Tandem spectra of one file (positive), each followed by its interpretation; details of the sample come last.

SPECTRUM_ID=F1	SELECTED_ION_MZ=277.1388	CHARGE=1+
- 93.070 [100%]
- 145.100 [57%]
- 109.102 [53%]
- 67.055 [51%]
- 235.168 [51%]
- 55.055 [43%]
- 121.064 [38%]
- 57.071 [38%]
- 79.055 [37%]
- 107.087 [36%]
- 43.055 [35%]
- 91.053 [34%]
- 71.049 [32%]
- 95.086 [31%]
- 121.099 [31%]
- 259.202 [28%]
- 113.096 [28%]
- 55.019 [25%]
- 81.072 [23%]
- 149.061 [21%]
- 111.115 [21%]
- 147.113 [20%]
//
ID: Tentative composition C14H22NaO4+. The call may need more than this one scan. Confidence 0.62.
Peak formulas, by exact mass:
m/z 55.055 C4H7+
m/z 67.055 C5H7+
m/z 71.049 C4H7O+
m/z 79.055 C6H7+ loss of C8H15NaO4
m/z 91.053 C7H7+ loss of C7H15NaO4
m/z 93.070 C7H9+ loss of C7H13NaO4
m/z 95.086 C7H11+ loss of C7H11NaO4
m/z 109.102 C8H13+ loss of C6H9NaO4
m/z 113.096 C7H13O+ loss of C7H9NaO3
m/z 121.064 C8H9O+ loss of C6H13NaO3
m/z 145.100 C11H13+ loss of C3H9NaO4

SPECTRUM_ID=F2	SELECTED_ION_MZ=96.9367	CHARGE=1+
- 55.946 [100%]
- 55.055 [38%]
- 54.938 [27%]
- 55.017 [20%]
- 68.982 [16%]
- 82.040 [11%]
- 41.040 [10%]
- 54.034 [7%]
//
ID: No confident formula. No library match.

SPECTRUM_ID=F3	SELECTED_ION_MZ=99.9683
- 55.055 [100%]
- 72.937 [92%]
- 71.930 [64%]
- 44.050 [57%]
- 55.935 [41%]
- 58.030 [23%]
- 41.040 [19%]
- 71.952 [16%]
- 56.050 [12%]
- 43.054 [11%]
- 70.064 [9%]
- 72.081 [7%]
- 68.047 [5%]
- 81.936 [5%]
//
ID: No confident formula. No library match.

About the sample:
Source: Homo sapiens
Instrument: 6545 Q-TOF LC/MS
Data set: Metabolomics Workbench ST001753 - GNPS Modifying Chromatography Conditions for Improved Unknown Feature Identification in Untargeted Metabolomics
